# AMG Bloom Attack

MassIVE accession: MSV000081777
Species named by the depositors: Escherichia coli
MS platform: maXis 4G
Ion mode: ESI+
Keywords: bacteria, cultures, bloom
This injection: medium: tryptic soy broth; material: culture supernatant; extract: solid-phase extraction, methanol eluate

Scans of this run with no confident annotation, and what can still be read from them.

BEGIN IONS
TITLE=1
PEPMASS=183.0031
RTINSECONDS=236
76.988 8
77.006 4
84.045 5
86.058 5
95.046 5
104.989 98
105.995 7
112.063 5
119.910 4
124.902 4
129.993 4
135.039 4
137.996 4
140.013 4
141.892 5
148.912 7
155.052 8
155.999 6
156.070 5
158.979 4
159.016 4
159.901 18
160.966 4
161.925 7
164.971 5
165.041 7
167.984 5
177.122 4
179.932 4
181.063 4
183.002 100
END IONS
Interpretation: Likely inorganic or metal-containing ion. This scan alone may not settle the call. Estimated probability 0.78.

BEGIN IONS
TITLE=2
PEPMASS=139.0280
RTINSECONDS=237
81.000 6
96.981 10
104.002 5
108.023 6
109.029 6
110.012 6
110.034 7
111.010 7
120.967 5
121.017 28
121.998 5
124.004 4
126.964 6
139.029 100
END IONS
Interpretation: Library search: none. Formula: undetermined. Precursor loses H2O to 121.017, C3H6 to 96.981.

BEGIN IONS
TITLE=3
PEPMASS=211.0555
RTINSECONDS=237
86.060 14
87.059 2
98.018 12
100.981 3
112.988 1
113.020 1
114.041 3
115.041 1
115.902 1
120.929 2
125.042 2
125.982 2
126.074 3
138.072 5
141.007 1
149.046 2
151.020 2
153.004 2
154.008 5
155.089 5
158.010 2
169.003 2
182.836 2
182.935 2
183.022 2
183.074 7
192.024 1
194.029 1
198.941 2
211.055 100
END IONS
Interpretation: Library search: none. Formula: undetermined. Precursor loses NH3 to 194.029. Small ions: 86.060 C4H8NO+.

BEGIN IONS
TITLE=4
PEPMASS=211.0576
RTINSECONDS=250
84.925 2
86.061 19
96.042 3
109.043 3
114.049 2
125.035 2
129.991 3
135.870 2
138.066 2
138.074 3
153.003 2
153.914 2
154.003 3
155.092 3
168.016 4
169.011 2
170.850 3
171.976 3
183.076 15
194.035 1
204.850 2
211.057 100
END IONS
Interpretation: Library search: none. Formula: undetermined. Precursor loses C3H6 to 169.011.

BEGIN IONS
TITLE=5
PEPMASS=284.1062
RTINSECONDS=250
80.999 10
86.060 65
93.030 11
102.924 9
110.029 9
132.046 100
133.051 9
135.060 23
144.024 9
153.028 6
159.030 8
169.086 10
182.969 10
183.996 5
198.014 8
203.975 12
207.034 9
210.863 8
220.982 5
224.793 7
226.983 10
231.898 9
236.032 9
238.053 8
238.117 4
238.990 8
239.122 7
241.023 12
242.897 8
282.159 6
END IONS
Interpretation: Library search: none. Ranked ion formulas (unconfirmed): C12H18N3O3S+ (56% of fragment height). Small ions: 86.060 C4H8NO+.

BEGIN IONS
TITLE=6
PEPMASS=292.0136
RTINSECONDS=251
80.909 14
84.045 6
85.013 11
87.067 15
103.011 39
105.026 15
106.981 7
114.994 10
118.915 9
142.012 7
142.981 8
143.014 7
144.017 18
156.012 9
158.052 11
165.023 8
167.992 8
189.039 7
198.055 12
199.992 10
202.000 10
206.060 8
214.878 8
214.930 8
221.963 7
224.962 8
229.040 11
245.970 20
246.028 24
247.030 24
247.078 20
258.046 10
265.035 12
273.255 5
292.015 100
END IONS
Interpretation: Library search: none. Formula: undetermined. Precursor loses C2H6O to 245.970. Small ions: 142.012 C5H4NO4+, 84.045 C4H6NO+.

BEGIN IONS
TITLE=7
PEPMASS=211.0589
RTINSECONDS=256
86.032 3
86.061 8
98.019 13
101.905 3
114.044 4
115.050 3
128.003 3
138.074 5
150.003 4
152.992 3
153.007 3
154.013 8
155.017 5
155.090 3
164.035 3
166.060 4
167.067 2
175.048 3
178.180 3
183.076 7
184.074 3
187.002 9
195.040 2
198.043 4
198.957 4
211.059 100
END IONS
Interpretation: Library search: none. Formula: undetermined. Precursor loses CO2 to 167.067.

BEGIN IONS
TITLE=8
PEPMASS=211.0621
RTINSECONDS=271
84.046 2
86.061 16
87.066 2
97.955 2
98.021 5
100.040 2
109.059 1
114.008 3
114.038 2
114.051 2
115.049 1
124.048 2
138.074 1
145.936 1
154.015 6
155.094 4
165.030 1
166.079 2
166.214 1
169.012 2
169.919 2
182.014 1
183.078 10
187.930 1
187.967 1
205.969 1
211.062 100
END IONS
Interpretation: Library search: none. Formula: undetermined.

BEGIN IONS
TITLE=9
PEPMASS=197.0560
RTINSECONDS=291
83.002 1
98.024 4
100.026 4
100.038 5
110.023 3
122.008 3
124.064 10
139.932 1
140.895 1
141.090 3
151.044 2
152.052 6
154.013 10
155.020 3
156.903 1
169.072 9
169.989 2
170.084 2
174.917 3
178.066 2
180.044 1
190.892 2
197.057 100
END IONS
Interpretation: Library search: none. Formula: undetermined. Small ions: 154.013 C6H4NO4+, 98.024 C4H4NO2+.

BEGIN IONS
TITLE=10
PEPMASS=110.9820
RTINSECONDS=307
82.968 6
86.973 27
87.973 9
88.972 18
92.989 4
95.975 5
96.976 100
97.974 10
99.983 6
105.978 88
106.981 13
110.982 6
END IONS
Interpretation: Likely inorganic or metal-containing ion. Estimated probability 0.80.

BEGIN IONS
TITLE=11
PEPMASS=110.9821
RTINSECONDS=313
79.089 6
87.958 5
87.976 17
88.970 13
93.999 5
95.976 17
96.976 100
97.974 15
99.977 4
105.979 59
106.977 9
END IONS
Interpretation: Likely inorganic or metal-containing ion. Estimated probability 0.80.

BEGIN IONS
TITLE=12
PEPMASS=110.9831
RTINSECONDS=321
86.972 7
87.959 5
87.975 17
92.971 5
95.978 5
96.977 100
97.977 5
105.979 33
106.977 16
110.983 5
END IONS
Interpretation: Likely inorganic or metal-containing ion. Estimated probability 0.80.

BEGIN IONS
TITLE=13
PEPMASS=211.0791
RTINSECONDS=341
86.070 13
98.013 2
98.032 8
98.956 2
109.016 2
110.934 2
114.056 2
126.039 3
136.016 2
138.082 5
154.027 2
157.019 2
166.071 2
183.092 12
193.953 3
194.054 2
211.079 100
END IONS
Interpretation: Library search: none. Formula: undetermined. Small ions: 86.070 C3H8N3+.

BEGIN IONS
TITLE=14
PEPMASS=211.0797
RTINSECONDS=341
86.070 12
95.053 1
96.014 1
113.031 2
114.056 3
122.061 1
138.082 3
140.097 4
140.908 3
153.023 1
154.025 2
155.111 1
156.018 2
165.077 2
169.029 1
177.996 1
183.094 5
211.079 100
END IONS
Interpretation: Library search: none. Formula: undetermined. Small ions: 114.056 C5H8NO2+, 86.070 C3H8N3+.

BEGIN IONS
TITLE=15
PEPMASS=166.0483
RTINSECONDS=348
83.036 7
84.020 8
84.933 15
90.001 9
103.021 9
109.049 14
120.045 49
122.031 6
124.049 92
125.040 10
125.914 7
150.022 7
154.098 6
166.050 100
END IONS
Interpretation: Best ion formula, uncertain: C8H8NO3+. This scan alone may not settle the call.

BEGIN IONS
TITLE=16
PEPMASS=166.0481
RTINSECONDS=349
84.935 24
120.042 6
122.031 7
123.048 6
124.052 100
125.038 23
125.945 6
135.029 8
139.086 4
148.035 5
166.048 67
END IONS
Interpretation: Best ion formula, uncertain: C8H8NO3+. This scan alone may not settle the call. Estimated probability 0.72.
